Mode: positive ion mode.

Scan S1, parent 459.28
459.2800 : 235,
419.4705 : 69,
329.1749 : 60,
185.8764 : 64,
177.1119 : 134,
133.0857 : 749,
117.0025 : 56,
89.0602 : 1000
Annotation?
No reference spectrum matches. No confident formula. Low-mass fragments fit 89.0602 C4H9O2+. Often a marker: 89.0602 (polyethylene glycol unit); isomers are possible. Eluted at 0.1 min.

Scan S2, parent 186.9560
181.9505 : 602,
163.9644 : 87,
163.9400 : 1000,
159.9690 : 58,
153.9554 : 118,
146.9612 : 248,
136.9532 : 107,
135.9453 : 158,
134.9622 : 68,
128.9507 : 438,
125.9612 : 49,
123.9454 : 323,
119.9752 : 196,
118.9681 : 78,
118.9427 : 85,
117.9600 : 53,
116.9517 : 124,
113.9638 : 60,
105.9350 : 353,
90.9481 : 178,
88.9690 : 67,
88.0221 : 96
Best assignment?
Reads as inorganic or metal-containing ion. Confidence 0.80. Eluted at 0.3 min.

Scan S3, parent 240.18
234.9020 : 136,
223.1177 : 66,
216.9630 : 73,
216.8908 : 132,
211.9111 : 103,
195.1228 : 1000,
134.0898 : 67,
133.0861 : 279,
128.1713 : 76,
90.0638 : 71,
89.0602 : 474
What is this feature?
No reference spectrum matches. No confident formula. Eluted at 0.4 min.

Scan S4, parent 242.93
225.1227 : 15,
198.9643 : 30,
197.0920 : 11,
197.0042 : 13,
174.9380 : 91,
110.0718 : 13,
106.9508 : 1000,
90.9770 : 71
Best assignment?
Reads as inorganic or metal-containing ion. Confidence 0.80. Eluted at 0.5 min.

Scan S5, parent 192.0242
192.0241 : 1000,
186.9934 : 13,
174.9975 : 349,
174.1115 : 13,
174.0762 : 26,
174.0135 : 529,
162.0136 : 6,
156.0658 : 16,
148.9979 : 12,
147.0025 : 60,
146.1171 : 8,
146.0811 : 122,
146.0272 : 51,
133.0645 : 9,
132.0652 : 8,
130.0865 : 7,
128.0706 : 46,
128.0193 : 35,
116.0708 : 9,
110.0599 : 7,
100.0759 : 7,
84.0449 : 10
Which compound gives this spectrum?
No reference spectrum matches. No confident formula. Eluted at 0.5 min.

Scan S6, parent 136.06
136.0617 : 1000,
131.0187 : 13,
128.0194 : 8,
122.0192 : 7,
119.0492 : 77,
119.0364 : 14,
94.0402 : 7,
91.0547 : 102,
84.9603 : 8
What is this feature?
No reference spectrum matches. No confident formula. Low-mass fragments fit 94.0402 C4H4N3+. Eluted at 0.6 min.

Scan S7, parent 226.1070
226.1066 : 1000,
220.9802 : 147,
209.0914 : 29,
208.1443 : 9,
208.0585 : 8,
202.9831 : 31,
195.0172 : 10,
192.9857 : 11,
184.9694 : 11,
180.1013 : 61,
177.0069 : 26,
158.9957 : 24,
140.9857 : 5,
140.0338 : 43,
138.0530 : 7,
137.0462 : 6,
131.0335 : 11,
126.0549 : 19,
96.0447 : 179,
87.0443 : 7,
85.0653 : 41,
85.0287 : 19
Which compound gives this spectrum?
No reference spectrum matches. No confident formula. Low-mass fragments fit 140.0338 C6H6NO3+, 126.0549 C6H8NO2+, 96.0447 C5H6NO+, 85.0653 C5H9O+, 85.0287 C4H5O2+. Eluted at 0.6 min.

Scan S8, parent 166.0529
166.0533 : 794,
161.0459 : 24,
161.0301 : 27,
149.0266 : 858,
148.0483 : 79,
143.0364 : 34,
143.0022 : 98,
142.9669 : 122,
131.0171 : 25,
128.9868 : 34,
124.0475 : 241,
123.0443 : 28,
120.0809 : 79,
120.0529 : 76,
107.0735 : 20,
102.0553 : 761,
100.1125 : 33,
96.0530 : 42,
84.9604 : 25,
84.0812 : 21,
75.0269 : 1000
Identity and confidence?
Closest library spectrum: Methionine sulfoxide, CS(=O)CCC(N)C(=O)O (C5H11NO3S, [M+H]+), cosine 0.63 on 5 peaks; too weak to name it. No confident formula. Low-mass fragments fit 102.0553 C4H8NO2+. Eluted at 0.6 min.

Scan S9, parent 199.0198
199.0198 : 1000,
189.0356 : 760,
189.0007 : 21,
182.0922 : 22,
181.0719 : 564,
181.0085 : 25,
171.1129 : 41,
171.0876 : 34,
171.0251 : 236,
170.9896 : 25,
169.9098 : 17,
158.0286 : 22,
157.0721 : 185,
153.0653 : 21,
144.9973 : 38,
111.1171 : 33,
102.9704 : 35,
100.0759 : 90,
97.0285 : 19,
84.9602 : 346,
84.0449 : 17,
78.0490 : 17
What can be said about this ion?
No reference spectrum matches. No confident formula. Eluted at 0.7 min.

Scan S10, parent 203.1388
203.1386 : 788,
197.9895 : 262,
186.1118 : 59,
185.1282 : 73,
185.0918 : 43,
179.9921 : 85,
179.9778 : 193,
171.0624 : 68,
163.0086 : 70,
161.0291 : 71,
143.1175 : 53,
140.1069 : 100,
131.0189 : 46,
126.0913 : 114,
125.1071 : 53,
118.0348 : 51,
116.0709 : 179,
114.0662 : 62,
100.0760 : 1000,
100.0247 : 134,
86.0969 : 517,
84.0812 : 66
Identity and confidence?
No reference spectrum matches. No confident formula. Low-mass fragments fit 140.1069 C8H14NO+, 126.0913 C7H12NO+, 125.1071 C7H13N2+, 116.0709 C5H10NO2+, 100.0760 C5H10NO+, 86.0969 C5H12N+, 84.0812 C5H10N+. Often a marker: 86.0969 (leucine or isoleucine immonium); isomers are possible. Eluted at 0.7 min.

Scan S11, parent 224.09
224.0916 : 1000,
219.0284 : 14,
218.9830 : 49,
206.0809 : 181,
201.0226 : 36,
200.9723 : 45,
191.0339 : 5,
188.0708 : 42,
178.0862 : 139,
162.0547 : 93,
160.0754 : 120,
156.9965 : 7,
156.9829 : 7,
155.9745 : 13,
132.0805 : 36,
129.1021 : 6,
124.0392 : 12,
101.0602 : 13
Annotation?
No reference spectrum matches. No confident formula. Low-mass fragments fit 132.0805 C9H10N+, 124.0392 C6H6NO2+, 101.0602 C5H9O2+. Eluted at 0.7 min.

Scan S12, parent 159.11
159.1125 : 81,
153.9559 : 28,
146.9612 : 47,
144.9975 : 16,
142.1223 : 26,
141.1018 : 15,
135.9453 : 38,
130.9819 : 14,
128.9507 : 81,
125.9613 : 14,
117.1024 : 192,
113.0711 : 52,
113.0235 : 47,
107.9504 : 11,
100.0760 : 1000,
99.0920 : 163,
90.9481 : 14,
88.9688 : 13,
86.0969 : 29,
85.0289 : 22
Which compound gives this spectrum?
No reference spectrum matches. No confident formula. Low-mass fragments fit 117.1024 C5H13N2O+, 113.0711 C5H9N2O+. Eluted at 0.7 min.

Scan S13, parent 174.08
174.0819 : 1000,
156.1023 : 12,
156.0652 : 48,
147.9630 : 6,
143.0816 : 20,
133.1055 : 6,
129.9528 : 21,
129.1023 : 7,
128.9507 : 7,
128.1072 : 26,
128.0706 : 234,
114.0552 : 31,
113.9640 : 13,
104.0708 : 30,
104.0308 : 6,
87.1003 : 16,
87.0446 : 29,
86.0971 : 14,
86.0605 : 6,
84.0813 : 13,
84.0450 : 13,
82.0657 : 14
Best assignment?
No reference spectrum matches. No confident formula. Low-mass fragments fit 86.0971 C5H12N+, 84.0813 C5H10N+, 82.0657 C5H8N+. Eluted at 0.8 min.

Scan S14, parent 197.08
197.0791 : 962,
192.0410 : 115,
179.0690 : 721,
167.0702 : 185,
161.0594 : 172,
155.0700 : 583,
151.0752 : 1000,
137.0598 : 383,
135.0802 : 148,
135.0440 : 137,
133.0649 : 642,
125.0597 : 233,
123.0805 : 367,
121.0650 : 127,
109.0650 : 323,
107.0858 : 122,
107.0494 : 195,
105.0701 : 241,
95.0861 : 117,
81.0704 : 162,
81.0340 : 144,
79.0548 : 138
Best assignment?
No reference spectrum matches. No confident formula. Low-mass fragments fit 155.0700 C8H11O3+, 135.0802 C9H11O+, 125.0597 C7H9O2+, 123.0805 C8H11O+, 121.0650 C8H9O+, 109.0650 C7H9O+, 107.0858 C8H11+, 107.0494 C7H7O+, 105.0701 C8H9+, 95.0861 C7H11+, 81.0704 C6H9+, 81.0340 C5H5O+, 79.0548 C6H7+. Eluted at 0.8 min.

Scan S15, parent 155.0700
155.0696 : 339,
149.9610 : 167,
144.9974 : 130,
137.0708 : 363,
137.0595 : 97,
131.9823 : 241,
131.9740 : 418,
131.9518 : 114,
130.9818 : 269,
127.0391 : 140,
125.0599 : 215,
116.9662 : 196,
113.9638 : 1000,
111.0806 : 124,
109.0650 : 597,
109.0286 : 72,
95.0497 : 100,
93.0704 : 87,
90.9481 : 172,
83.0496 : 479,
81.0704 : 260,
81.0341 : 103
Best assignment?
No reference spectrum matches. No confident formula. Low-mass fragments fit 127.0391 C6H7O3+, 125.0599 C7H9O2+, 111.0806 C7H11O+, 109.0650 C7H9O+, 109.0286 C6H5O2+, 95.0497 C6H7O+, 93.0704 C7H9+, 83.0496 C5H7O+, 81.0704 C6H9+, 81.0341 C5H5O+. Eluted at 0.8 min.

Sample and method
Organism: Homo sapiens
MS platform: Q Exactive
This injection: material: feces; method: Q Exactive
Study: AMG SeedGrant
